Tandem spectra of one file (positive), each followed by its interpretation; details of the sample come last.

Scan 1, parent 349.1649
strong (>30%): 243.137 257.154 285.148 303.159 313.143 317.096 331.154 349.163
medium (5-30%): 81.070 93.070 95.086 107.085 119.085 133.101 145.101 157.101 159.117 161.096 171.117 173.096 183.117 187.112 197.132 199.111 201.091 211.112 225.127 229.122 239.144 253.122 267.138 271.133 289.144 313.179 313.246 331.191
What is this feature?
C19H25O6+; most likely C19H24O6 as [M+H]+. No structure assigned. tR 6.6 min.
Annotated peaks: 349.163: C19H25O6+ precursor | 331.154: C19H23O5+ (loss of H2O) | 313.143: C19H21O4+ (loss of 2 H2O) | 303.159: C18H23O4+ (loss of CH2O2) | 289.144: C17H21O4+ (loss of C2H4O2) | 285.148: C18H21O3+ (loss of CH2O2 + H2O) | 271.133: C17H19O3+ (loss of C2H6O3) | 267.138: C18H19O2+ (loss of CH6O4) | 257.154: C17H21O2+ (loss of C2H4O4) | 253.122: C17H17O2+ (loss of C2H8O4) | 243.137: C16H19O2+ | 239.144: C17H19O+ | 229.122: C15H17O2+ | 225.127: C16H17O+ | 211.112: C15H15O+ | 201.091: C13H13O2+ | 199.111: C14H15O+ | 197.132: C15H17+ | 187.112: C13H15O+ | 183.117: C14H15+ | 173.096: C12H13O+ | 171.117: C13H15+ | 161.096: C11H13O+ | 159.117: C12H15+ | 157.101: C12H13+ | 145.101: C11H13+ | 133.101: C10H13+ | 119.085: C9H11+ | 107.085: C8H11+ | 95.086: C7H11+ | 93.070: C7H9+ | 81.070: C6H9+

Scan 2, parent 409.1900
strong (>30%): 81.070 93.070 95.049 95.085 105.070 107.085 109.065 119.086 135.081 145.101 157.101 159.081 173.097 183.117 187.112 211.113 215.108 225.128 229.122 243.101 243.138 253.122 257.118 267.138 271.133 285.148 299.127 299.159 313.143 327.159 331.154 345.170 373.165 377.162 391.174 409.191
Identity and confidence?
Probably not a sample metabolite as such: calcium adduct ion, CaC17H36NO5Cl+. A better scan would help confirm this. tR 6.5 min.

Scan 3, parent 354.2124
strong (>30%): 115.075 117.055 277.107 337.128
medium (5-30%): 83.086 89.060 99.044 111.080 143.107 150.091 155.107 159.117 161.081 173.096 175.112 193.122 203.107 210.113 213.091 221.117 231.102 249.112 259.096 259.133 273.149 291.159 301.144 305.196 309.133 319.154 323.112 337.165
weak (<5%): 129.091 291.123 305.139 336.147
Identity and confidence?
Composition C15H32NO8+; not identified further. Some main peaks are unassigned, so the spectrum may be mixed. tR 6.6 min.

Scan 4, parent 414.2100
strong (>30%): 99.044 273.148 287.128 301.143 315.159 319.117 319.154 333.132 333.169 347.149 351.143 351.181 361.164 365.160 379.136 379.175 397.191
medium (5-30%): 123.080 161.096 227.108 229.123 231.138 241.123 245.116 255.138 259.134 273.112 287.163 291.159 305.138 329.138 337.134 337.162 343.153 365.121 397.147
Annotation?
Fragments with one fitting formula: 123.080 C8H11O+, 99.044 C5H7O2+. tR 6.4 min.

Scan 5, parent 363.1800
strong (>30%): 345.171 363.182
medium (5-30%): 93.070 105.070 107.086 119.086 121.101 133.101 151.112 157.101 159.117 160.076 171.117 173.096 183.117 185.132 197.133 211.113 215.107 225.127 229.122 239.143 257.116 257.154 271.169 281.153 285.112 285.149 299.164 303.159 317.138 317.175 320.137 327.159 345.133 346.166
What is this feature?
C20H27O6+; most likely C20H26O6 as [M+H]+. No structure assigned. tR 6.6 min.
Annotated peaks: 363.182: C20H27O6+ precursor | 327.159: C20H23O4+ (loss of 2 H2O) | 317.175: C19H25O4+ (loss of CH2O2) | 317.138: C18H21O5+ (loss of C2H6O) | 303.159: C18H23O4+ (loss of C2H4O2) | 299.164: C19H23O3+ (loss of CH2O2 + H2O) | 285.149: C18H21O3+ (loss of C2H6O3) | 285.112: C17H17O4+ (loss of C3H10O2) | 281.153: C19H21O2+ (loss of CH6O4) | 271.169: C18H23O2+ (loss of C2H4O4) | 257.154: C17H21O2+ | 239.143: C17H19O+ | 229.122: C15H17O2+ | 225.127: C16H17O+ | 215.107: C14H15O2+ | 197.133: C15H17+ | 185.132: C14H17+ | 183.117: C14H15+ | 173.096: C12H13O+ | 171.117: C13H15+ | 159.117: C12H15+ | 157.101: C12H13+ | 151.112: C10H15O+ | 133.101: C10H13+ | 121.101: C9H13+ | 119.086: C9H11+ | 107.086: C8H11+ | 105.070: C8H9+ | 93.070: C7H9+
Possible structures for C20H26O6 [M+H]+ (probability): 0.20 Nodosin, C=C1C(=O)C23CC1CC(O)C2C12COC(O)C1C(C)(C)CCC2OC3=O | 0.04 CC1CC2OC(=O)C3(C)C(=O)CCC(C)(C23)C12CCC1(COC(=O)C1)O2 | 0.76 none of these

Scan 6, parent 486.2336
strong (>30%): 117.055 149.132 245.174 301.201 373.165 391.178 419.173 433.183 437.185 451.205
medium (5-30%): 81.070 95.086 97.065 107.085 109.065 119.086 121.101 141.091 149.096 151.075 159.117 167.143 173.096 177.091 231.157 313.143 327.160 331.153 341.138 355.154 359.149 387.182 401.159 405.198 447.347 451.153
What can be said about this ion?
Tentative composition C23H36NO10+. tR 6.6 min.
Annotated peaks: 401.159: C22H25O7+ (loss of CH11NO3) | 373.165: C21H25O6+ | 359.149: C20H23O6+ | 355.154: C21H23O5+ | 341.138: C20H21O5+ | 327.160: C20H23O4+ | 301.201: C16H29O5+ | 245.174: C13H25O4+ | 177.091: C11H13O2+ | 173.096: C12H13O+ | 167.143: C11H19O+ | 159.117: C12H15+ | 151.075: C9H11O2+ | 149.132: C11H17+ | 149.096: C10H13O+ | 141.091: C8H13O2+ | 121.101: C9H13+ | 119.086: C9H11+ | 117.055: C5H9O3+ | 109.065: C7H9O+ | 107.085: C8H11+ | 97.065: C6H9O+ | 95.086: C7H11+ | 81.070: C6H9+

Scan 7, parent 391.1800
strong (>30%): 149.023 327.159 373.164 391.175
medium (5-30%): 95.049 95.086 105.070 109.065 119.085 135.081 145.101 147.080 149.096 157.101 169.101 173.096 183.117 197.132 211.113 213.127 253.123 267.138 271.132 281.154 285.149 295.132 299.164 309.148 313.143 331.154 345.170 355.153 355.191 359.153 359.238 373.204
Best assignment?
Probably not a sample metabolite as such: calcium adduct ion, CaC17H34NO4Cl+. tR 6.5 min.

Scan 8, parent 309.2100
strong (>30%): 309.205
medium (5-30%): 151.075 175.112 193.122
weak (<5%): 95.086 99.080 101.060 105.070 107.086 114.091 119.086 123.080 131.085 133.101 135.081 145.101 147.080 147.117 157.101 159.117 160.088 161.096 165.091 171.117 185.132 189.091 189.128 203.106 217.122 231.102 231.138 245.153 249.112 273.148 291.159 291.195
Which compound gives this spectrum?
Fragments with one fitting formula: 147.117 C11H15+, 145.101 C11H13+, 119.086 C9H11+, 99.080 C6H11O+. tR 6.4 min.

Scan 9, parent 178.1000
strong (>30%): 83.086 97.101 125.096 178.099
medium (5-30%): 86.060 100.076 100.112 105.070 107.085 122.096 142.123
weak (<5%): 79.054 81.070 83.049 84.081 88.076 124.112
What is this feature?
[M+H]+ of C8H16ClNO; best candidate, uncertain: 8-chlorooctanamide, NC(=O)CCCCCCCCl. Class: Fatty Acyls. tR 6.6 min.
Annotated peaks: 178.099: C8H17ClNO+ precursor | 142.123: C8H16NO+ (loss of HCl) | 100.112: C6H14N+ (loss of C2H3ClO) | 100.076: C5H10NO+ (loss of C3H7Cl) | 97.101: C7H13+ (loss of CH4ClNO) | 86.060: C4H8NO+ (loss of C4H9Cl) | 83.086: C6H11+ (loss of C2H6ClNO) | 81.070: C6H9+ (loss of C2H8ClNO) | 79.054: C6H7+ (loss of C2H10ClNO)
Possible structures for C8H16ClNO [M+H]+ (probability): 0.64 8-chlorooctanamide, NC(=O)CCCCCCCCl | 0.36 none of these

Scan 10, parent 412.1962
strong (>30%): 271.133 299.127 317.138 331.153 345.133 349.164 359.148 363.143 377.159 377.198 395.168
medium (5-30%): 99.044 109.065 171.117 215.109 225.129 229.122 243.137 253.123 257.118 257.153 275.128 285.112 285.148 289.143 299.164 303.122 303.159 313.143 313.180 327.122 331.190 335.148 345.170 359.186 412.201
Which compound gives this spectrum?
C20H30NO8+; most likely C20H26O8 as [M+NH4]+. No structure assigned. A better scan would help confirm this. tR 6.5 min.
Annotated peaks: 412.201: C20H30NO8+ precursor | 377.159: C20H25O7+ (loss of H2O + NH3) | 363.143: C19H23O7+ (loss of CH7NO) | 359.148: C20H23O6+ (loss of 2 H2O + NH3) | 349.164: C19H25O6+ (loss of CH5NO2) | 345.133: C19H21O6+ (loss of CH9NO2) | 335.148: C18H23O6+ (loss of C2H7NO2) | 331.153: C19H23O5+ (loss of CH7NO3) | 327.122: C19H19O5+ (loss of CH11NO3) | 317.138: C18H21O5+ (loss of C2H9NO3) | 313.143: C19H21O4+ (loss of CH9NO4) | 303.159: C18H23O4+ | 303.122: C17H19O5+ | 299.164: C19H23O3+ | 299.127: C18H19O4+ | 289.143: C17H21O4+ | 285.148: C18H21O3+ | 285.112: C17H17O4+ | 275.128: C16H19O4+ | 271.133: C17H19O3+ | 257.153: C17H21O2+ | 243.137: C16H19O2+ | 229.122: C15H17O2+ | 171.117: C13H15+ | 109.065: C7H9O+ | 99.044: C5H7O2+
Possible structures for C20H26O8 [M+NH4]+ (probability): 0.22 C=C1CC2OC(=O)C(C)C2C(CC(=O)O)(C(=O)OC)C1CCC(C)=CC(=O)O | 0.07 Penicichrysogene A, C=C1CC2OC(=O)C(C)C2C(CC(=O)O)(C(=O)O)C1CCC(C)=CC(=O)OC | 0.05 CC=C1C(=O)OC2(C)CC3OC(=O)C(COC)C34OC12CCC(C)(O)CC4=O | 0.04 C=C(C)C1CC(O)=C2C(=O)OC(C)(CC(=O)OC)CC3OC(=O)C(C2C1)C3O | 0.62 none of these

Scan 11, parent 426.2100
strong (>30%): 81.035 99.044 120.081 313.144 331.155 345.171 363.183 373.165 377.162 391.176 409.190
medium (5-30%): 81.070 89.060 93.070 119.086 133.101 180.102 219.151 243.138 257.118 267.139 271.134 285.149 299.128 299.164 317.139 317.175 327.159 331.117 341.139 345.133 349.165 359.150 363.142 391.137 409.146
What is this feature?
Fragments with one fitting formula: 133.101 C10H13+, 120.081 C8H10N+, 119.086 C9H11+, 99.044 C5H7O2+, 93.070 C7H9+, 89.060 C4H9O2+, 81.070 C6H9+. Commonly read as 120.081 (phenylalanine immonium), 89.060 (polyethylene glycol unit), though other structures fit. tR 6.4 min.

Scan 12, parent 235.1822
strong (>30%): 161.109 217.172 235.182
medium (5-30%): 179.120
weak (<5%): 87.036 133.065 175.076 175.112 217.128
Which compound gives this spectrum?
C12H28O2P+; most likely C12H27O2P as [M+H]+. No structure assigned. tR 6.5 min.
Annotated peaks: 235.182: C12H28O2P+ precursor | 179.120: C8H20O2P+ (loss of C4H8)

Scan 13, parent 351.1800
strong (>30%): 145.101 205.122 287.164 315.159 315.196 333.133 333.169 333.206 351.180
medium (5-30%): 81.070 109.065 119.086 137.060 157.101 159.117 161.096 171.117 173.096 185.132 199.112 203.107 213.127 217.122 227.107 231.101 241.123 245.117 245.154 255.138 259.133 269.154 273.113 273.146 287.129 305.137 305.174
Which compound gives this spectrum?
C19H27O6+; most likely C19H26O6 as [M+H]+. No structure assigned. tR 6.5 min.
Annotated peaks: 351.180: C19H27O6+ precursor | 333.169: C19H25O5+ (loss of H2O) | 315.159: C19H23O4+ (loss of 2 H2O) | 305.174: C18H25O4+ (loss of CH2O2) | 287.164: C18H23O3+ (loss of CH2O2 + H2O) | 287.129: C17H19O4+ (loss of C2H8O2) | 273.113: C16H17O4+ (loss of C3H10O2) | 269.154: C18H21O2+ (loss of CH6O4) | 259.133: C16H19O3+ (loss of C3H8O3) | 255.138: C17H19O2+ (loss of C2H8O4) | 245.154: C16H21O2+ | 245.117: C15H17O3+ | 241.123: C16H17O2+ | 231.101: C14H15O3+ | 217.122: C14H17O2+ | 213.127: C15H17O+ | 205.122: C13H17O2+ | 203.107: C13H15O2+ | 199.112: C14H15O+ | 185.132: C14H17+ | 173.096: C12H13O+ | 171.117: C13H15+ | 161.096: C11H13O+ | 159.117: C12H15+ | 157.101: C12H13+ | 145.101: C11H13+ | 137.060: C8H9O2+ | 119.086: C9H11+ | 109.065: C7H9O+ | 81.070: C6H9+
Possible structures for C19H26O6 [M+H]+ (probability): 0.06 Paecilomycine A, C=C1CC2OC(=O)C(C)C2C(C)(CC(=O)O)C1CCC(C)=CC(=O)O | 0.05 eurycomalide A, CC1CC(O)C(O)C2(C)C1=CC(=O)C1(C)C3C(=O)OC(C3C)C(O)C21 | 0.04 CC(C)C1=C2CC3OC(=O)C4(C)CC(O)C(O)C(C)(C2CC(=O)O1)C34 | 0.85 none of these

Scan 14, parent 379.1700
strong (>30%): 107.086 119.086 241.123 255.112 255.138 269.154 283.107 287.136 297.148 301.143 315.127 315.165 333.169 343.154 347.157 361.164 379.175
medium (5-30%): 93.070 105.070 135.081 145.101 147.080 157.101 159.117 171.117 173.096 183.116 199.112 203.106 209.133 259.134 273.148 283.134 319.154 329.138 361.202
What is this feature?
Probably not a sample metabolite as such: calcium adduct ion, CaC15H33NO5S+. tR 6.5 min.

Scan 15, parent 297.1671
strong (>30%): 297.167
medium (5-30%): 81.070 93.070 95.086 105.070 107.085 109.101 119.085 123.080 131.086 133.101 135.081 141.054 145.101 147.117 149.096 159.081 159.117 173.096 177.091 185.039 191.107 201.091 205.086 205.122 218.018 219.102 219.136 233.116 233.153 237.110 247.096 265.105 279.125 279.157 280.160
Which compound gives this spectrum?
C14H26NaO5+; most likely C14H26O5 as [M+Na]+. No structure assigned. Another ion of the same compound would help confirm this. tR 6.6 min.
Annotated peaks: 297.167: C14H26NaO5+ precursor | 279.157: C14H24NaO4+ (loss of H2O) | 237.110: C11H18NaO4+ (loss of C3H8O) | 219.136: C12H20NaO2+ (loss of C2H6O3) | 205.122: C13H17O2+ (loss of CH9NaO3) | 191.107: C12H15O2+ | 177.091: C11H13O2+ | 173.096: C12H13O+ | 159.117: C12H15+ | 159.081: C11H11O+ | 149.096: C10H13O+ | 147.117: C11H15+ | 145.101: C11H13+ | 141.054: C7H9O3+ | 135.081: C9H11O+ | 133.101: C10H13+ | 131.086: C10H11+ | 123.080: C8H11O+ | 119.085: C9H11+ | 109.101: C8H13+ | 107.085: C8H11+ | 105.070: C8H9+ | 95.086: C7H11+ | 93.070: C7H9+ | 81.070: C6H9+

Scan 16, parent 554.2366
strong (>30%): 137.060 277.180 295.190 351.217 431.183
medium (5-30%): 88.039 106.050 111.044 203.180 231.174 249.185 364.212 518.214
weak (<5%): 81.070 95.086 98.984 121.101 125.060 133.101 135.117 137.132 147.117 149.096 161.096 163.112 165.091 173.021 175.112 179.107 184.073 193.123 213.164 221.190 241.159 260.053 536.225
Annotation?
Tentative formulas, best first: C23H41NO12P+ 0.76; C28H37NNaO9+ 0.21. The first would be C23H40NO12P as [M+H]+. If C23H41NO12P+: fragments: 536.225 C23H39NO11P+, 518.214 C23H37NO10P+, 431.183 C20H32O8P+, 364.212 C20H30NO5+, 351.217 C20H31O5+, 295.190 C17H27O4+, 277.180 C17H25O3+, 249.185 C16H25O2+, 231.174 C16H23O+, 213.164 C16H21+, 203.180 C15H23+, 175.112 C12H15O+, 173.021 C3H10O6P+, 161.096 C11H13O+, 147.117 C11H15+, 137.060 C8H9O2+, 111.044 C6H7O2+, 106.050 C3H8NO3+, 88.039 C3H6NO2+. tR 6.5 min.

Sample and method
Source given for the study: environmental samples
MS platform: Q Exactive
Setting: coral reef, Moorea
Material: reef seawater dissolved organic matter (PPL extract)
Extract: solid-phase extraction (PPL)
Dataset: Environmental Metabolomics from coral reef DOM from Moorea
